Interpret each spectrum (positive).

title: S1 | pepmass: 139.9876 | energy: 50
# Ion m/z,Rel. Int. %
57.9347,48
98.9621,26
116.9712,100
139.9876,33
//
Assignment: Reads as inorganic or metal-containing ion. (p = 0.80). Retention 942 s.

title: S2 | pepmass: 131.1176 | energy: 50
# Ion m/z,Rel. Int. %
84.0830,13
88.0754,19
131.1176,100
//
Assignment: Composition C6H15N2O+; not identified further. This scan alone may not settle the call. (p = 0.98). Retention 942 s.

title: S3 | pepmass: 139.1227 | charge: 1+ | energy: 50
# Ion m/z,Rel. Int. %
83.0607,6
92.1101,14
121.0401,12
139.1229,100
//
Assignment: Neutral losses: C4H8 to 83.0607. Composition C8H15N2+; not identified further. Retention 942 s.

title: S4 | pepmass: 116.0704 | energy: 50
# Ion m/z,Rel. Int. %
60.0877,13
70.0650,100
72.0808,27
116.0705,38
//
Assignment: Neutral losses: CH2O2 to 70.0650. Likely formula C5H9NO2 ([M+H]+, ion C5H10NO2+). (p = 0.79) The spectrum may be mixed. Retention 942 s.
Candidates for C5H9NO2 [M+H]+, with the chance of each: Proline, O=C(O)C1CCCN1: 0.26; 3-amino-4,4-dimethyloxetan-2-one, CC1(C)OC(=O)C1N: 0.04; Allylglycine, C=CCC(N)C(=O)O: 0.03; none of these: 0.67

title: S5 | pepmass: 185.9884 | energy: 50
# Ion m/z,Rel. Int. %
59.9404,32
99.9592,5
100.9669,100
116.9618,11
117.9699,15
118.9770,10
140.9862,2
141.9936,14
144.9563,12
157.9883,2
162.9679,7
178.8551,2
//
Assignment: Reads as inorganic or metal-containing ion. (p = 0.80) The spectrum may be mixed. Retention 943 s.

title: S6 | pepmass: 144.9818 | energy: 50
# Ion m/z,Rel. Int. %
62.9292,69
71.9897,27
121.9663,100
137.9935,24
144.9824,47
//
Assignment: Reads as inorganic or metal-containing ion. (p = 0.65) The spectrum may be mixed. Retention 943 s.

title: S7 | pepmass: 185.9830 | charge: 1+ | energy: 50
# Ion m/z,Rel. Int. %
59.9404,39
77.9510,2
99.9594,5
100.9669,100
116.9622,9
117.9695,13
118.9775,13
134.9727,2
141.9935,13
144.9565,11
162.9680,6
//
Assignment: Reads as inorganic or metal-containing ion. (p = 0.80). Retention 943 s.

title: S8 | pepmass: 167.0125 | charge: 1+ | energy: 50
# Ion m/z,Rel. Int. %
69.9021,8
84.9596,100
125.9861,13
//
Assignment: Reads as inorganic or metal-containing ion. This scan alone may not settle the call. (p = 0.78). Retention 943 s.

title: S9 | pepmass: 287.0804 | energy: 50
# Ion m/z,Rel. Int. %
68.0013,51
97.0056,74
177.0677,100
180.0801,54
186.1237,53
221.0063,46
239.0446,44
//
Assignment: Tentative composition C9H21O6P2+. This scan alone may not settle the call. (p = 0.70). Retention 944 s.
Candidates for C9H20O6P2 [M+H]+, with the chance of each: CCC1(COP(C)(=O)OC)COP(C)(=O)OC1: 0.22; none of these: 0.78

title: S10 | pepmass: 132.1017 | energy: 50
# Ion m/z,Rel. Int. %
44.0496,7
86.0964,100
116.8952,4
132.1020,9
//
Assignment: Neutral losses: CH2O2 to 86.0964. Likely formula C6H13NO2 ([M+H]+, ion C6H14NO2+). Class: Carboxylic acids and derivatives. (p = 0.73). Retention 944 s.
Candidates for C6H13NO2 [M+H]+, with the chance of each: Isoleucine, CCC(C)C(N)C(=O)O: 0.13; Leucine, CC(C)CC(N)C(=O)O: 0.04; none of these: 0.83

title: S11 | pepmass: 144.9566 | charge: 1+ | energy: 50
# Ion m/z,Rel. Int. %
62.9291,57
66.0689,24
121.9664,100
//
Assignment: Reads as inorganic or metal-containing ion. This scan alone may not settle the call. (p = 0.78). Retention 945 s.

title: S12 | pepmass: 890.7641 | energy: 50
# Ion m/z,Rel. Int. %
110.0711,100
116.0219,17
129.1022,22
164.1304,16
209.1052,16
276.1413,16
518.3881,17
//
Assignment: No formula scored well. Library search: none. Retention 945 s.

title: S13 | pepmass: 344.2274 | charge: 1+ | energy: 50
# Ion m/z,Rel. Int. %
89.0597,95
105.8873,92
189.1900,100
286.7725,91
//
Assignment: Tentative composition C14H34NO8+. Much of the strong signal is not assigned to this ion. Retention 945 s.

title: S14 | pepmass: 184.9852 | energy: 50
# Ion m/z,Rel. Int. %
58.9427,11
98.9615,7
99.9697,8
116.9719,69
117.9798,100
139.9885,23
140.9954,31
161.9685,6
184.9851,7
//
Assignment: Reads as inorganic or metal-containing ion. (p = 0.80). Retention 946 s.

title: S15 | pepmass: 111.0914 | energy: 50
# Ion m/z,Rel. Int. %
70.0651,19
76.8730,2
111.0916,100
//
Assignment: Composition C6H11N2+; not identified further. This scan alone may not settle the call. (p = 0.97). Retention 946 s.

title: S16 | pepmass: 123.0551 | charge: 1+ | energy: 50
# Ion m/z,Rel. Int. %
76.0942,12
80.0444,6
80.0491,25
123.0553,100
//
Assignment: Neutral losses: HNCO to 80.0491. Likely formula C6H6N2O ([M+H]+, ion C6H7N2O+). (p = 0.79). Retention 946 s.
Candidates for C6H6N2O [M+H]+, with the chance of each: Nicotinamide, NC(=O)c1cccnc1: 0.32; Isonicotinamide, NC(=O)c1ccncc1: 0.07; 4H-pyrrolo[1,2-e][1,2,5]oxadiazine, C1=NOc2cccn2C1: 0.06; none of these: 0.55

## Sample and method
Mass spectrometer: Thermo Orbitrap Exploris 240
Sample: run type: blank
Project: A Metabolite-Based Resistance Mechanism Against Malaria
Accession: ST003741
